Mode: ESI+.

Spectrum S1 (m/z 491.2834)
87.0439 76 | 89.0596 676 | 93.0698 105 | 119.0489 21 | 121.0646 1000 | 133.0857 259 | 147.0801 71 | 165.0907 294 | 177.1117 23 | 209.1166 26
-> Likely OCCOCCOCCOCCOCCOCCOCCOCCOCCOc1ccccc1 (C24H42O10, [M+H]+). Confidence 0.74. Observed at 15.9 min.
Peaks: m/z 165.0907 C10H13O2+ (piece *CCOCCOc1ccccc1) | m/z 147.0801 C10H11O+ | m/z 133.0857 C6H13O3+ (piece *CCOCCOCCO) | m/z 121.0646 C8H9O+ (piece *CCOc1ccccc1) | m/z 93.0698 C7H9+ | m/z 89.0596 C4H9O2+ (piece *CCOCCO) | m/z 87.0439 C4H7O2+
Candidates for C24H42O10 [M+H]+, with the chance of each: OCCOCCOCCOCCOCCOCCOCCOCCOCCOc1ccccc1 (74%) | other (26%)

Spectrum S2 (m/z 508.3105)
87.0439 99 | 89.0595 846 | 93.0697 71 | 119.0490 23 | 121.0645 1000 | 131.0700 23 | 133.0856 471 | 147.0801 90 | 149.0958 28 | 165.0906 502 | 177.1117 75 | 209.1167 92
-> Likely OCCOCCOCCOCCOCCOCCOCCOCCOCCOc1ccccc1 (C24H42O10, [M+NH4]+). Confidence 0.76. Observed at 15.9 min.
Peaks: m/z 209.1167 C12H17O3+ (piece *CCOCCOCCOc1ccccc1) | m/z 177.1117 C8H17O4+ (piece *CCOCCOCCOCCO) | m/z 165.0906 C10H13O2+ (piece *CCOCCOc1ccccc1) | m/z 147.0801 C10H11O+ | m/z 133.0856 C6H13O3+ (piece *CCOCCOCCO) | m/z 121.0645 C8H9O+ (piece *CCOc1ccccc1) | m/z 93.0697 C7H9+ | m/z 89.0595 C4H9O2+ (piece *CCOCCO) | m/z 87.0439 C4H7O2+
Candidates for C24H42O10 [M+NH4]+, with the chance of each: OCCOCCOCCOCCOCCOCCOCCOCCOCCOc1ccccc1 (76%) | other (24%)

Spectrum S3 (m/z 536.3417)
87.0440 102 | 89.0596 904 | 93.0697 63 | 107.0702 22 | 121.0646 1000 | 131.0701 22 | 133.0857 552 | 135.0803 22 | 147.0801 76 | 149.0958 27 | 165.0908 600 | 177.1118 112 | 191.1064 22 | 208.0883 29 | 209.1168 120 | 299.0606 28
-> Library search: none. Formula candidates: C26H50NO10+, score 0.74. The first would be C26H46O10 as [M+NH4]+. Under C26H50NO10+: peaks explained: 209.1168 C12H17O3+, 177.1118 C8H17O4+, 165.0908 C10H13O2+, 147.0801 C10H11O+, 133.0857 C6H13O3+, 121.0646 C8H9O+, 93.0697 C7H9+, 89.0596 C4H9O2+, 87.0440 C4H7O2+. Observed at 15.9 min.

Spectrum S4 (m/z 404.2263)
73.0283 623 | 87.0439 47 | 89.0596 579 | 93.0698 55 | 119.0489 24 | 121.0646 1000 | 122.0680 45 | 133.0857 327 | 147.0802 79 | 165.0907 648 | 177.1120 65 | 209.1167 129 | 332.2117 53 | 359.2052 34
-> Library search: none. Formula candidates: C19H34NO8+, score 0.41. Small ions: 133.0857 C6H13O3+, 121.0646 C8H9O+, 93.0698 C7H9+, 89.0596 C4H9O2+, 73.0283 C3H5O2+. Observed at 15.9 min.

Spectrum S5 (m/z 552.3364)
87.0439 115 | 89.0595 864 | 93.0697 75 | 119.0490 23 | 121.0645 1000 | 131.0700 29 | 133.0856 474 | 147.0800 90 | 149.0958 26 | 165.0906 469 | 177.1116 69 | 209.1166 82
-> Likely OCCOCCOCCOCCOCCOCCOCCOCCOCCOCCOc1ccccc1 (C26H46O11, [M+NH4]+). Confidence 0.74. Observed at 16.0 min.
Peaks: m/z 209.1166 C12H17O3+ (piece *CCOCCOCCOc1ccccc1) | m/z 177.1116 C8H17O4+ (piece *CCOCCOCCOCCO) | m/z 165.0906 C10H13O2+ (piece *CCOCCOc1ccccc1) | m/z 147.0800 C10H11O+ | m/z 133.0856 C6H13O3+ (piece *CCOCCOCCO) | m/z 121.0645 C8H9O+ (piece *CCOc1ccccc1) | m/z 93.0697 C7H9+ | m/z 89.0595 C4H9O2+ (piece *CCOCCO) | m/z 87.0439 C4H7O2+
Candidates for C26H46O11 [M+NH4]+, with the chance of each: OCCOCCOCCOCCOCCOCCOCCOCCOCCOCCOc1ccccc1 (74%) | other (26%)

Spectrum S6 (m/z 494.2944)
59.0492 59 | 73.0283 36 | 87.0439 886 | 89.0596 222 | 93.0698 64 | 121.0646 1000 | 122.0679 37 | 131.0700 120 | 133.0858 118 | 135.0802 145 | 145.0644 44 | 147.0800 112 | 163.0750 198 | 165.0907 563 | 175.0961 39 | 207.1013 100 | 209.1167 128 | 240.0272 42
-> Ion formula probably C21H45NNaO10+. This ion alone may not settle the call. Confidence 0.53. Observed at 16.0 min.
Peaks: m/z 209.1167 C12H17O3+ | m/z 207.1013 C12H15O3+ | m/z 165.0907 C10H13O2+ | m/z 163.0750 C10H11O2+ | m/z 147.0800 C10H11O+ | m/z 145.0644 C10H9O+ | m/z 135.0802 C9H11O+ | m/z 133.0858 C6H13O3+ | m/z 131.0700 C6H11O3+ | m/z 121.0646 C8H9O+ | m/z 93.0698 C7H9+ | m/z 89.0596 C4H9O2+ | m/z 87.0439 C4H7O2+ | m/z 59.0492 C3H7O+

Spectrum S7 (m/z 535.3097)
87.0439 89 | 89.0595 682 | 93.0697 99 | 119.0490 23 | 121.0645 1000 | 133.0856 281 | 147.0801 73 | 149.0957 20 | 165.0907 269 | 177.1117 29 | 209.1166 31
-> Likely OCCOCCOCCOCCOCCOCCOCCOCCOCCOCCOc1ccccc1 (C26H46O11, [M+H]+). Confidence 0.72. Observed at 16.0 min.
Peaks: m/z 165.0907 C10H13O2+ (piece *CCOCCOc1ccccc1) | m/z 147.0801 C10H11O+ | m/z 133.0856 C6H13O3+ (piece *CCOCCOCCO) | m/z 121.0645 C8H9O+ (piece *CCOc1ccccc1) | m/z 93.0697 C7H9+ | m/z 89.0595 C4H9O2+ (piece *CCOCCO) | m/z 87.0439 C4H7O2+
Candidates for C26H46O11 [M+H]+, with the chance of each: OCCOCCOCCOCCOCCOCCOCCOCCOCCOCCOc1ccccc1 (72%) | other (28%)

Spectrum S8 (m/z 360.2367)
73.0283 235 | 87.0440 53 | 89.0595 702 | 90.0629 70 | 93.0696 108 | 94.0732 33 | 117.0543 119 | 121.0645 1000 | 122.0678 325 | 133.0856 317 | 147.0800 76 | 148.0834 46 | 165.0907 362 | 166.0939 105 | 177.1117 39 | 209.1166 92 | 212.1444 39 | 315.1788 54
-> [M+NH4]+ of C18H30O6; a weak lead is CCOCCOCCOCCOCCOCCOc1ccccc1 or something close to it. Confidence 0.51. Observed at 16.0 min.
Peaks: m/z 315.1788 C16H27O6+ (loss of C2H7N) | m/z 165.0907 C10H13O2+ | m/z 147.0800 C10H11O+ | m/z 133.0856 C6H13O3+ | m/z 121.0645 C8H9O+ | m/z 117.0543 C5H9O3+ | m/z 93.0696 C7H9+ | m/z 89.0595 C4H9O2+ | m/z 87.0440 C4H7O2+ | m/z 73.0283 C3H5O2+
Candidates for C18H30O6 [M+NH4]+, with the chance of each: CCOCCOCCOCCOCCOCCOc1ccccc1 (23%) | CCc1ccccc1OCCOCCOCCOCCOCCO (5%) | other (72%)

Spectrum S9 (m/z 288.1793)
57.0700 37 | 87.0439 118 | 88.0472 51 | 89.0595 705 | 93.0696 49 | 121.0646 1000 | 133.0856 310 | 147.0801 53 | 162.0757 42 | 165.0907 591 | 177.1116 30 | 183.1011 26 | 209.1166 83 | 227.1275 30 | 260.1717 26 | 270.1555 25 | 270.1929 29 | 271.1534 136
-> Likely 2-[2-[2-(2-phenoxyethoxy)ethoxy]ethoxy]ethanol, OCCOCCOCCOCCOc1ccccc1 (C14H22O5, [M+NH4]+). Confidence 0.74. Observed at 16.0 min.
Peaks: m/z 271.1534 C14H23O5+ (loss of NH3) | m/z 209.1166 C12H17O3+ (piece *CCOCCOCCOc1ccccc1) | m/z 162.0757 C6H12NO4+ | m/z 147.0801 C10H11O+ | m/z 133.0856 C6H13O3+ (piece *CCOCCOCCO) | m/z 121.0646 C8H9O+ (piece *CCOc1ccccc1) | m/z 93.0696 C7H9+ | m/z 89.0595 C4H9O2+ (piece *CCOCCO) | m/z 87.0439 C4H7O2+
Candidates for C14H22O5 [M+NH4]+, with the chance of each: 2-[2-[2-(2-phenoxyethoxy)ethoxy]ethoxy]ethanol, OCCOCCOCCOCCOc1ccccc1 (74%) | other (26%)

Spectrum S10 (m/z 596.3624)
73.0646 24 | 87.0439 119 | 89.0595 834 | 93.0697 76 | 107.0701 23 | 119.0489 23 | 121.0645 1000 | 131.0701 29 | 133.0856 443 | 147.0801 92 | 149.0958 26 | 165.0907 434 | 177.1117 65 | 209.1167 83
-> Likely OCCOCCOCCOCCOCCOCCOCCOCCOCCOCCOCCOc1ccccc1 (C28H50O12, [M+NH4]+). Class: Phenol ethers. Confidence 0.77. Observed at 16.1 min.
Peaks: m/z 209.1167 C12H17O3+ (piece *CCOCCOCCOc1ccccc1) | m/z 177.1117 C8H17O4+ (piece *CCOCCOCCOCCO) | m/z 165.0907 C10H13O2+ (piece *CCOCCOc1ccccc1) | m/z 147.0801 C10H11O+ | m/z 133.0856 C6H13O3+ (piece *CCOCCOCCO) | m/z 121.0645 C8H9O+ (piece *CCOc1ccccc1) | m/z 93.0697 C7H9+ | m/z 89.0595 C4H9O2+ (piece *CCOCCO) | m/z 87.0439 C4H7O2+
Candidates for C28H50O12 [M+NH4]+, with the chance of each: OCCOCCOCCOCCOCCOCCOCCOCCOCCOCCOCCOc1ccccc1 (77%) | other (23%)

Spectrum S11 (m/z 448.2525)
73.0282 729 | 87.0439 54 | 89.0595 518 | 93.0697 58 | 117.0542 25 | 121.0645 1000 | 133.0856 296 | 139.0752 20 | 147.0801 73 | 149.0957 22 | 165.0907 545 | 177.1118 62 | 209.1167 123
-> Ion formula probably C21H38NO9+. Confidence 0.69. Observed at 16.1 min.
Peaks: m/z 209.1167 C12H17O3+ | m/z 177.1118 C8H17O4+ | m/z 165.0907 C10H13O2+ | m/z 147.0801 C10H11O+ | m/z 133.0856 C6H13O3+ | m/z 121.0645 C8H9O+ | m/z 93.0697 C7H9+ | m/z 89.0595 C4H9O2+ | m/z 87.0439 C4H7O2+ | m/z 73.0282 C3H5O2+

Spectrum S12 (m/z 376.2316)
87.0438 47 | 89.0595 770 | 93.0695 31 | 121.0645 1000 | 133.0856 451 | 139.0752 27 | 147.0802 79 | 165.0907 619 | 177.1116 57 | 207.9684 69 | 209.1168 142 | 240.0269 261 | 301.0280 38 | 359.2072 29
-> Tentatively OCCOCCOCCOCCOCCOCCOc1ccccc1 (C18H30O7, [M+NH4]+). Class: Phenol ethers. Confidence 0.65. Observed at 16.1 min.
Peaks: m/z 177.1116 C8H17O4+ | m/z 165.0907 C10H13O2+ | m/z 147.0802 C10H11O+ | m/z 133.0856 C6H13O3+ | m/z 121.0645 C8H9O+ | m/z 89.0595 C4H9O2+ | m/z 87.0438 C4H7O2+
Candidates for C18H30O7 [M+NH4]+, with the chance of each: OCCOCCOCCOCCOCCOCCOc1ccccc1 (65%) | other (35%)

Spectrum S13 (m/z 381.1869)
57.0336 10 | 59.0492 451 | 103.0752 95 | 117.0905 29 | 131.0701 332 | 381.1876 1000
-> Likely OCCOCCOCCOCCOCCOCCOc1ccccc1 (C18H30O7, [M+Na]+). This ion alone may not settle the call. Confidence 0.71. Observed at 16.1 min.
Peaks: m/z 381.1876 C18H30NaO7+ precursor | m/z 131.0701 C6H11O3+ | m/z 117.0905 C6H13O2+ | m/z 103.0752 C5H11O2+ | m/z 59.0492 C3H7O+

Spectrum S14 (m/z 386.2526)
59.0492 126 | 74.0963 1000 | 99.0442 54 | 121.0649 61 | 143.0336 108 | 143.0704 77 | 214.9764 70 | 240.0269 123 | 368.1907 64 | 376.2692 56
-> Ion formula probably C20H36NO6+. Confidence 0.51. Observed at 16.1 min.
Peaks: m/z 143.0704 C7H11O3+ | m/z 143.0336 C6H7O4+ | m/z 121.0649 C8H9O+ | m/z 99.0442 C5H7O2+ | m/z 74.0963 C4H12N+ | m/z 59.0492 C3H7O+

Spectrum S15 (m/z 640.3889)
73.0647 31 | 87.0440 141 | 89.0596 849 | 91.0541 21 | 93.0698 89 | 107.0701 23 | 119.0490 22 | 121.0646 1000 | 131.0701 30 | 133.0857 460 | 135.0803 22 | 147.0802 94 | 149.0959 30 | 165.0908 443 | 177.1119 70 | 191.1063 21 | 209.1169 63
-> Likely OCCOCCOCCOCCOCCOCCOCCOCCOCCOCCOCCOCCOc1ccccc1 (C30H54O13, [M+NH4]+). Confidence 0.75. Observed at 16.1 min.
Peaks: m/z 209.1169 C12H17O3+ (piece *CCOCCOCCOc1ccccc1) | m/z 177.1119 C8H17O4+ (piece *CCOCCOCCOCCO) | m/z 165.0908 C10H13O2+ (piece *CCOCCOc1ccccc1) | m/z 147.0802 C10H11O+ | m/z 133.0857 C6H13O3+ (piece *CCOCCOCCO) | m/z 121.0646 C8H9O+ (piece *CCOc1ccccc1) | m/z 93.0698 C7H9+ | m/z 89.0596 C4H9O2+ (piece *CCOCCO) | m/z 87.0440 C4H7O2+
Candidates for C30H54O13 [M+NH4]+, with the chance of each: OCCOCCOCCOCCOCCOCCOCCOCCOCCOCCOCCOCCOc1ccccc1 (75%) | other (25%)

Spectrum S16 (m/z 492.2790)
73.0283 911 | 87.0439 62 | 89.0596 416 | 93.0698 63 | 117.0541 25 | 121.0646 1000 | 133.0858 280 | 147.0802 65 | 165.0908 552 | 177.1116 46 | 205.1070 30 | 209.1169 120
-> Ion formula probably C23H42NO10+. Confidence 0.83. Observed at 16.2 min.
Peaks: m/z 209.1169 C12H17O3+ | m/z 177.1116 C8H17O4+ | m/z 165.0908 C10H13O2+ | m/z 147.0802 C10H11O+ | m/z 133.0858 C6H13O3+ | m/z 121.0646 C8H9O+ | m/z 93.0698 C7H9+ | m/z 89.0596 C4H9O2+ | m/z 87.0439 C4H7O2+ | m/z 73.0283 C3H5O2+

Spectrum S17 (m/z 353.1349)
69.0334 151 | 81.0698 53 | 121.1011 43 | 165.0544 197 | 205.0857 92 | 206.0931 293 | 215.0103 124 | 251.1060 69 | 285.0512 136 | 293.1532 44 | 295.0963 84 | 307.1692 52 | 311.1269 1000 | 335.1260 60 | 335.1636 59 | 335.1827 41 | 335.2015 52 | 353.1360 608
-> Ion formula probably C16H26KO6+. This ion alone may not settle the call. Observed at 16.3 min.

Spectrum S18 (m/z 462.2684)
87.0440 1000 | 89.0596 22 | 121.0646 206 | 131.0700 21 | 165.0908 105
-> Ion formula probably C22H40NO9+. Confidence 0.79. Observed at 16.4 min.
Peaks: m/z 165.0908 C10H13O2+ | m/z 121.0646 C8H9O+ | m/z 87.0440 C4H7O2+
Candidates for C22H36O9 [M+NH4]+, with the chance of each: CC(=O)OCCOCCOCCOCCOCCOCCOCCOc1ccccc1 (18%) | other (82%)

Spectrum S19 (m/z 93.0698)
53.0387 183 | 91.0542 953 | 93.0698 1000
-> Composition C7H9+; not identified further. Observed at 16.4 min.

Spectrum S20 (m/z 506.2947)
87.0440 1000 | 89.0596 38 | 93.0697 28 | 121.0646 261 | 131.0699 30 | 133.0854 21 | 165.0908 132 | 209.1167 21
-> Ion formula probably C24H44NO10+. Confidence 0.86. Observed at 16.4 min.
Peaks: m/z 165.0908 C10H13O2+ | m/z 121.0646 C8H9O+ | m/z 87.0440 C4H7O2+

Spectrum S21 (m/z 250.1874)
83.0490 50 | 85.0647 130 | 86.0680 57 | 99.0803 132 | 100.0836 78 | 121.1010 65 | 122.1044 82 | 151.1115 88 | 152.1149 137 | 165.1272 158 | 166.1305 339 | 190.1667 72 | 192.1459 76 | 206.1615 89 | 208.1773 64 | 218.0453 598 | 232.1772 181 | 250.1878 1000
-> Ion formula probably C16H25O2+. What was isolated is the M+1 isotope of that ion. Observed at 16.5 min.

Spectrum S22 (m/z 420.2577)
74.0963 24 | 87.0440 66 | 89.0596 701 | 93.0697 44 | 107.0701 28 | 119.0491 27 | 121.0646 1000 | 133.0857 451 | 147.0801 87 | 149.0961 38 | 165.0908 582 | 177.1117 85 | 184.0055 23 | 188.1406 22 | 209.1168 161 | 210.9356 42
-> Likely OCCOCCOCCOCCOCCOCCOCCOc1ccccc1 (C20H34O8, [M+NH4]+). Confidence 0.78. Observed at 16.5 min.
Peaks: m/z 209.1168 C12H17O3+ (piece *CCOCCOCCOc1ccccc1) | m/z 177.1117 C8H17O4+ (piece *CCOCCOCCOCCO) | m/z 165.0908 C10H13O2+ (piece *CCOCCOc1ccccc1) | m/z 147.0801 C10H11O+ | m/z 133.0857 C6H13O3+ (piece *CCOCCOCCO) | m/z 121.0646 C8H9O+ (piece *CCOc1ccccc1) | m/z 93.0697 C7H9+ | m/z 89.0596 C4H9O2+ (piece *CCOCCO) | m/z 87.0440 C4H7O2+
Candidates for C20H34O8 [M+NH4]+, with the chance of each: OCCOCCOCCOCCOCCOCCOCCOc1ccccc1 (78%) | other (22%)

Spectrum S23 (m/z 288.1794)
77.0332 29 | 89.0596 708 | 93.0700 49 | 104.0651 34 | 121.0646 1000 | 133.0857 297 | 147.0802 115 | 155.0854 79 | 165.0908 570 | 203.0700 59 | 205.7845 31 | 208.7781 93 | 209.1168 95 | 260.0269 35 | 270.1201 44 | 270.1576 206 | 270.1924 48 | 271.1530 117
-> Likely 2-[2-[2-(2-phenoxyethoxy)ethoxy]ethoxy]ethanol, OCCOCCOCCOCCOc1ccccc1 (C14H22O5, [M+NH4]+). Class: Phenol ethers. Confidence 0.73. Observed at 16.6 min.
Peaks: m/z 271.1530 C14H23O5+ (loss of NH3) | m/z 209.1168 C12H17O3+ (piece *CCOCCOCCOc1ccccc1) | m/z 155.0854 C12H11+ | m/z 147.0802 C10H11O+ | m/z 133.0857 C6H13O3+ (piece *CCOCCOCCO) | m/z 121.0646 C8H9O+ (piece *CCOc1ccccc1) | m/z 93.0700 C7H9+ | m/z 89.0596 C4H9O2+ (piece *CCOCCO)
Candidates for C14H22O5 [M+NH4]+, with the chance of each: 2-[2-[2-(2-phenoxyethoxy)ethoxy]ethoxy]ethanol, OCCOCCOCCOCCOc1ccccc1 (73%) | other (27%)

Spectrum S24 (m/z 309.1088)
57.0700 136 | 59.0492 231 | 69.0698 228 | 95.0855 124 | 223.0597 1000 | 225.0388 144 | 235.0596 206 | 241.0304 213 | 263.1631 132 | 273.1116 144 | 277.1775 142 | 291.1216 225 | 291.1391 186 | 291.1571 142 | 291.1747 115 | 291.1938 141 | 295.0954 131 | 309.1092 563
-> Ion formula probably C14H22KO5+. This ion alone may not settle the call. Observed at 16.6 min.

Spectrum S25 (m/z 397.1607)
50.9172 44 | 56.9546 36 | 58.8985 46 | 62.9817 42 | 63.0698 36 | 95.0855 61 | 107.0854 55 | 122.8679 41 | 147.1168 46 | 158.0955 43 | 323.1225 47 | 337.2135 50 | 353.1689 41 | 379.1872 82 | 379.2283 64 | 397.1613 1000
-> Ion formula probably C18H30KO7+. This ion alone may not settle the call. Observed at 16.6 min.

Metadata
Instrument: Q Exactive HF
Sample: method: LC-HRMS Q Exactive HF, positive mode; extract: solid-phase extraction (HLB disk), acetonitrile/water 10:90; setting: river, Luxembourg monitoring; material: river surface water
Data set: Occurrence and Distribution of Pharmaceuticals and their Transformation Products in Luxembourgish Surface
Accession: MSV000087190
